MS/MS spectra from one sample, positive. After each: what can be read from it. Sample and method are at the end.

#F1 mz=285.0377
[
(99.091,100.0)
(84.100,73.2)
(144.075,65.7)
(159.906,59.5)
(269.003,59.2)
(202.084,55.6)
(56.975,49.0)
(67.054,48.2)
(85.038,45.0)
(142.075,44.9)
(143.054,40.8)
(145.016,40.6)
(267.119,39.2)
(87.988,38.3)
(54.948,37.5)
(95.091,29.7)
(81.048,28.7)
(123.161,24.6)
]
Unknown. RT = 11.2 min

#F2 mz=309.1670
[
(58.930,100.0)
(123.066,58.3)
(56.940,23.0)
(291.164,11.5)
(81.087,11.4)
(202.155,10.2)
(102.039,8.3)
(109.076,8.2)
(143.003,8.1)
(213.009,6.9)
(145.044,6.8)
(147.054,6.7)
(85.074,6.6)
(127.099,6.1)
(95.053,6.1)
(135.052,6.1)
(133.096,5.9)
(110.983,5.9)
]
Not annotated. RT = 11.3 min

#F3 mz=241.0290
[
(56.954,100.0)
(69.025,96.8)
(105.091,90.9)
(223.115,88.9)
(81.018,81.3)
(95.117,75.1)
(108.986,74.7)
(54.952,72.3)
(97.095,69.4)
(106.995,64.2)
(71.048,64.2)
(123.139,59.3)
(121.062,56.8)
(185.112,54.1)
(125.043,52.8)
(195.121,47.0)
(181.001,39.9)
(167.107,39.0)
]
Mass differences fit C5H8O4 to 108.986. RT = 11.2 min

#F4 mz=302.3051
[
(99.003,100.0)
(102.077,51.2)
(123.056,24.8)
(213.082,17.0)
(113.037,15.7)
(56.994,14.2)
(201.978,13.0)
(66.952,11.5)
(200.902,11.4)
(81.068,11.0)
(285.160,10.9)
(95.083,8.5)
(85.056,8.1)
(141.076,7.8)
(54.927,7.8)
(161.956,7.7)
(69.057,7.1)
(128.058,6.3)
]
Tentative composition C18H40NO2+. Much of the strong signal is not assigned to this ion. RT = 11.3 min

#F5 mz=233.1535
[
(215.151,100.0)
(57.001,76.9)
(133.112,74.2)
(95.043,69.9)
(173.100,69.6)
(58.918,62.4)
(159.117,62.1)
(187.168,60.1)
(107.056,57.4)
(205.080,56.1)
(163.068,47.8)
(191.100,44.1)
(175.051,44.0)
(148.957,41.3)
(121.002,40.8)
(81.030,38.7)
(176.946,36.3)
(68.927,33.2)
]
Tentative composition C15H21O2+. Much of the strong signal is not assigned to this ion. RT = 11.2 min

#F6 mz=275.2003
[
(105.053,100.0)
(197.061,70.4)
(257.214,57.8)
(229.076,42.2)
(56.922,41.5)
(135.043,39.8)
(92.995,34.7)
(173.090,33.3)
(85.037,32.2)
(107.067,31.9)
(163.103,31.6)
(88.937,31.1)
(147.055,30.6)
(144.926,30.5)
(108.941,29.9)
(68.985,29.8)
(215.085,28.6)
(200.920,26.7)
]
Tentative composition C18H27O2+. RT = 11.2 min

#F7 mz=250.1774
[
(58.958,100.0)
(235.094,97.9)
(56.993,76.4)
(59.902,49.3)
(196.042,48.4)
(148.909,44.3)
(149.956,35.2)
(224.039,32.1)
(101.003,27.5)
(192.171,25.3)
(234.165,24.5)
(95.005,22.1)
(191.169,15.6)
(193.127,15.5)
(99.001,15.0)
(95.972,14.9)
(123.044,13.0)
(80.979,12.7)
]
Tentative composition C13H25NNaO2+. Another ion of the same compound would help confirm this. Much of the strong signal is not assigned to this ion. RT = 11.3 min

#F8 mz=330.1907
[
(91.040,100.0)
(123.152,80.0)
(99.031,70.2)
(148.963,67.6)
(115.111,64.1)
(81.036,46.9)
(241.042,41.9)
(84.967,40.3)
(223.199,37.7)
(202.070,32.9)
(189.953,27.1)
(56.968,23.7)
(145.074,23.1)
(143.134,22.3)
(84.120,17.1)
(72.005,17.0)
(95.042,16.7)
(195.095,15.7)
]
Unknown. RT = 11.3 min

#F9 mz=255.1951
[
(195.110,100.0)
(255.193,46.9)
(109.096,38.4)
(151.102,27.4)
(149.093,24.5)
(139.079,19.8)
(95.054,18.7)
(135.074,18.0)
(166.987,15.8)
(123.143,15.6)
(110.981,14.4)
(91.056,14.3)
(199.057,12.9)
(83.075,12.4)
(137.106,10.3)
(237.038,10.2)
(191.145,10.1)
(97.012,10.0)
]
Tentative composition C15H27O3+. This scan alone may not settle the call. Much of the strong signal is not assigned to this ion. RT = 11.1 min

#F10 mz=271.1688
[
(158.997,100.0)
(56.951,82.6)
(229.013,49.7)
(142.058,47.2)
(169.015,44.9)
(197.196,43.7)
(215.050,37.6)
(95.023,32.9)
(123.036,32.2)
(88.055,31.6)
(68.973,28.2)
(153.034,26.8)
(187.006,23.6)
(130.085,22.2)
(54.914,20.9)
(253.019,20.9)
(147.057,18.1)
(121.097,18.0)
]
Unknown. RT = 11.2 min

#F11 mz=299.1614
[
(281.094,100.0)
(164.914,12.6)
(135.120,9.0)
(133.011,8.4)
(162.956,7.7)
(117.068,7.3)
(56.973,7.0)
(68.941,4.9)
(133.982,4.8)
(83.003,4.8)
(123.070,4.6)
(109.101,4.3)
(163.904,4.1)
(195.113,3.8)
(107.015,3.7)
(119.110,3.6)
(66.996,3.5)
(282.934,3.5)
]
Tentative composition C17H24NaO3+. Another ion of the same compound would help confirm this. Much of the strong signal is not assigned to this ion. RT = 11.2 min

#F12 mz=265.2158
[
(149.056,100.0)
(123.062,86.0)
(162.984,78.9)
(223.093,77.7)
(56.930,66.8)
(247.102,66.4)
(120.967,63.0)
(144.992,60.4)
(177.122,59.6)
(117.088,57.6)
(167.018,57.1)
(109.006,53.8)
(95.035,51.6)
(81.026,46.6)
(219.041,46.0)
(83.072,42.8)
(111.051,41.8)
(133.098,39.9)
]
Unknown. RT = 11.2 min

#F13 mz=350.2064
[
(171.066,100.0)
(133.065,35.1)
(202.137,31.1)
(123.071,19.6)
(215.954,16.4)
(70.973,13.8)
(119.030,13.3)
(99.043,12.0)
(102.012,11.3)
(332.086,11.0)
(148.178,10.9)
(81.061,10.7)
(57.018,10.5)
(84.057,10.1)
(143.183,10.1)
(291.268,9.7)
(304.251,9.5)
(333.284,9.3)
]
No annotation. RT = 11.2 min

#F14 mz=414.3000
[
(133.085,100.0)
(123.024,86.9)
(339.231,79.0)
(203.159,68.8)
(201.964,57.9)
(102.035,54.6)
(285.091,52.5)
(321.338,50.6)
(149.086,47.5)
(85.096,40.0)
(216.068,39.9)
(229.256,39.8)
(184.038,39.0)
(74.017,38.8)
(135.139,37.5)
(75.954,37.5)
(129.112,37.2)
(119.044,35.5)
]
Tentative composition C26H40NO3+. RT = 11.3 min

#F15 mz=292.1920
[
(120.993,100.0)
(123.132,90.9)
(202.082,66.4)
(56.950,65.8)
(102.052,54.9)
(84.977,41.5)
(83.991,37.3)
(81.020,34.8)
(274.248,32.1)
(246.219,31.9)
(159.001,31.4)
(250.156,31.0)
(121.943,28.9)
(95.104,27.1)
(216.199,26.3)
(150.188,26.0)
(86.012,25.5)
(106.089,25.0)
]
No confident match or formula. RT = 11.2 min

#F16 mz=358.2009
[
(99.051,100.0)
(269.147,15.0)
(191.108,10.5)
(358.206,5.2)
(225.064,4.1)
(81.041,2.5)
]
Composition C21H28NO4+; not identified further. This scan alone may not settle the call. Much of the strong signal is not assigned to this ion. RT = 11.2 min

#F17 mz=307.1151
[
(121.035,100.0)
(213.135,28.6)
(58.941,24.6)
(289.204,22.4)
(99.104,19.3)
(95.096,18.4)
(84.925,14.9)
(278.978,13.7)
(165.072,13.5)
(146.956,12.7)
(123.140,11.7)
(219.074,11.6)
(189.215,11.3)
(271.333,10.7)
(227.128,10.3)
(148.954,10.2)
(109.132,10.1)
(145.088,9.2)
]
Tentative composition C14H20NaO6+. Another ion of the same compound would help confirm this. RT = 11.3 min

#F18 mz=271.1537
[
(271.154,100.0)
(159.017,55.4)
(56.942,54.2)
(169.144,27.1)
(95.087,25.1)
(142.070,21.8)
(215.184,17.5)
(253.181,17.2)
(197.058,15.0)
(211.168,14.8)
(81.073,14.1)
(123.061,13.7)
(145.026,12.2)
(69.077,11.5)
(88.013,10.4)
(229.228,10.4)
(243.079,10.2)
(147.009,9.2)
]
Unassigned. RT = 11.2 min

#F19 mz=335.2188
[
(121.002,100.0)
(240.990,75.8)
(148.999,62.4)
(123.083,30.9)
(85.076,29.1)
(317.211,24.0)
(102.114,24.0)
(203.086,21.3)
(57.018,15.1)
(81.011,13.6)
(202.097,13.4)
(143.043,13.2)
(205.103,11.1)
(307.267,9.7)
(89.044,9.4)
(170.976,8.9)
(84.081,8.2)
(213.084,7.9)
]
No annotation. RT = 11.2 min

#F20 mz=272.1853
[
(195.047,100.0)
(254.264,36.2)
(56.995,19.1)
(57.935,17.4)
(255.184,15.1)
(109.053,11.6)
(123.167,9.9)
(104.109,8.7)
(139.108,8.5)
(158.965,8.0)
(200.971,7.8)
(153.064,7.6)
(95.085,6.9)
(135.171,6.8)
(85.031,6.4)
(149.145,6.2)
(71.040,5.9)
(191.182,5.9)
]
Tentative composition C14H26NO4+. This scan alone may not settle the call. Much of the strong signal is not assigned to this ion. RT = 11.1 min

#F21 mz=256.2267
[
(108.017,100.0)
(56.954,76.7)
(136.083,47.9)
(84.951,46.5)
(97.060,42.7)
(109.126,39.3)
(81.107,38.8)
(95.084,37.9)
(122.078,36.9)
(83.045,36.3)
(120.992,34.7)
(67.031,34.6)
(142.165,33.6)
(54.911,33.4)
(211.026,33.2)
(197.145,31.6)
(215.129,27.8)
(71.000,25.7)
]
Tentative composition C15H30NO2+. This scan alone may not settle the call. Much of the strong signal is not assigned to this ion. RT = 11.3 min

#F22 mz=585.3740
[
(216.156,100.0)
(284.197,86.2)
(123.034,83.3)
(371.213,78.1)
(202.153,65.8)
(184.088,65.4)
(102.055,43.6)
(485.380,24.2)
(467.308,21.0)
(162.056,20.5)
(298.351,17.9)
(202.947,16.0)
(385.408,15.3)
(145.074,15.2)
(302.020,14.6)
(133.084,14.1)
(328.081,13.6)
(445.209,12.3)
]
No confident match or formula. RT = 11.1 min

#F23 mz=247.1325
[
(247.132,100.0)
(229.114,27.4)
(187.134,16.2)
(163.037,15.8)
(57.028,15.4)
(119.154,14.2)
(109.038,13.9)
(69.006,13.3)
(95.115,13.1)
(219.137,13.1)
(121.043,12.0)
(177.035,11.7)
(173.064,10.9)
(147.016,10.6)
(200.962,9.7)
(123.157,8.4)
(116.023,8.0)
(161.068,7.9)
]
Mass differences fit CO to 219.137. RT = 11.2 min

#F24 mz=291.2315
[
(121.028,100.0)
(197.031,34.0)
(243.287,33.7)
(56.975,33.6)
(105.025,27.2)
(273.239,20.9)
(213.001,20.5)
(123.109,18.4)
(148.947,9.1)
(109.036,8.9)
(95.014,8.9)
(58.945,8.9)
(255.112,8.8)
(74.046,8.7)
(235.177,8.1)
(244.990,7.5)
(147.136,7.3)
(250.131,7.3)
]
Tentative composition C19H31O2+. This scan alone may not settle the call. RT = 11.3 min

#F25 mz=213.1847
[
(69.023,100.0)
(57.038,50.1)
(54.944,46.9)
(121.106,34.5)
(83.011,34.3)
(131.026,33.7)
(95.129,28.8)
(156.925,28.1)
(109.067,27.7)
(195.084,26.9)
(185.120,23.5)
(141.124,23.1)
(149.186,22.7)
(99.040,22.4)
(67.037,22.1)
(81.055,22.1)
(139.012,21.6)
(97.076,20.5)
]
Tentative composition C13H25O2+. Much of the strong signal is not assigned to this ion. RT = 11.1 min

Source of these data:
Species: Homo sapiens
Acquired on: Orbitrap Eclipse
Preparation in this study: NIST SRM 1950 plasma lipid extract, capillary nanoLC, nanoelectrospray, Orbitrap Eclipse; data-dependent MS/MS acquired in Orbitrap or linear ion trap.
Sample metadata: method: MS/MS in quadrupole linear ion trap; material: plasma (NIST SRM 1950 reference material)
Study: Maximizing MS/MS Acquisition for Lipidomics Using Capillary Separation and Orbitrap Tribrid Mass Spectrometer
Keywords: lipidomics, nanoLC, tribrid instrument
Accession: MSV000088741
